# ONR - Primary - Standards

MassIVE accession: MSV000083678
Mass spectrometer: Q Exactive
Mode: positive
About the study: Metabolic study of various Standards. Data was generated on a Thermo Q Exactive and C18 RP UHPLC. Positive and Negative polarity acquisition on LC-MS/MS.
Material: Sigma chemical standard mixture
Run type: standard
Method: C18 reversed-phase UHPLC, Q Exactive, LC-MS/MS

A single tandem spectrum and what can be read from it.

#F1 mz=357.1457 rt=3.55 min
152.032:68[C5H7NNaO3+] 170.043:7[C5H9NNaO4+ (loss of C9H17NOS)] 177.064:3 182.097:3 183.082:11[C8H16NaOS+ (loss of C6H10N2O4)] 211.077:100[C9H16NaO2S+ (loss of C5H10N2O3)] 212.080:5 221.055:6 228.103:96[C9H19NNaO2S+ (loss of C5H7NO3)] 229.106:4 312.124:8[C13H23NNaO4S+ (loss of CH3NO)] 339.135:25[C14H24N2NaO4S+ (loss of H2O)] 340.118:3 357.146:66[C14H26N2NaO5S+ precursor]
Result: Tentative composition C14H26N2NaO5S+.
